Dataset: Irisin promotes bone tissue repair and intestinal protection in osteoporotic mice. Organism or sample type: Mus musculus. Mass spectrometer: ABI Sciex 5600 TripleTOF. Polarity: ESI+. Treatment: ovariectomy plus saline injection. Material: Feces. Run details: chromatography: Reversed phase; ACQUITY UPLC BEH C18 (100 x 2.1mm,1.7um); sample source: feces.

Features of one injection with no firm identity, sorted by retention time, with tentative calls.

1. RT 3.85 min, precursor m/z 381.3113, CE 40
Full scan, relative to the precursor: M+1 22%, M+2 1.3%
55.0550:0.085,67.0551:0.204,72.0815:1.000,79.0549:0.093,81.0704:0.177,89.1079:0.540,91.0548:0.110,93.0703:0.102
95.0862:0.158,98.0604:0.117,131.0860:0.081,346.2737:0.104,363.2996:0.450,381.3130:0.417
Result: Likely formula C22H40N2O3 ([M+H]+, ion C22H41N2O3+). (p = 0.81).
Ranked candidates for C22H40N2O3 [M+H]+: CCCCCC(O)C=CC1CCC(=O)C1CCCCC(=O)NCCCCN (in silico) (0.11) | something else (0.89)
Peak assignments: 55.0550 C4H7+ | 67.0551 C5H7+ | 72.0815 C4H10N+ | 79.0549 C6H7+ | 81.0704 C6H9+ | 89.1079 C4H13N2+ | 91.0548 C7H7+ | 93.0703 C7H9+ | 95.0862 C7H11+ | 98.0604 C5H8NO+ | 131.0860 C10H11+ | 346.2737 C22H36NO2+ (loss of H2O + NH3) | 381.3130 C22H41N2O3+ precursor

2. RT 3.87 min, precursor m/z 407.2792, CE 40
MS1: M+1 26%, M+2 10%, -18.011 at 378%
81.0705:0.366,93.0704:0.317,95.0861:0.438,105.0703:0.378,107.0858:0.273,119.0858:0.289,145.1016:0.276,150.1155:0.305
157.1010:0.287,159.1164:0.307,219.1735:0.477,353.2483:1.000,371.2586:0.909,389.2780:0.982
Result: Losses from the precursor: 2 H2O to 371.2586, 3 H2O to 353.2483. Fragments with one fitting formula: 157.1010 C12H13+, 145.1016 C11H13+, 119.0858 C9H11+, 107.0858 C8H11+, 105.0703 C8H9+, 95.0861 C7H11+, 93.0704 C7H9+, 81.0705 C6H9+.

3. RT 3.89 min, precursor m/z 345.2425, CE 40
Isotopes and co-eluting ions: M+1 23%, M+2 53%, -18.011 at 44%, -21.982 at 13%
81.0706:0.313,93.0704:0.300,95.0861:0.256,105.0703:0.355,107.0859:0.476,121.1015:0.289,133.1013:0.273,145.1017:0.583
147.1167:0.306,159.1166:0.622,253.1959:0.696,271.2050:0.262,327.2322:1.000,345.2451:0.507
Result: Losses from the precursor: H2O to 327.2322. Fragments with one fitting formula: 147.1167 C11H15+, 145.1017 C11H13+, 133.1013 C10H13+, 121.1015 C9H13+, 107.0859 C8H11+, 105.0703 C8H9+, 95.0861 C7H11+, 93.0704 C7H9+, 81.0706 C6H9+.
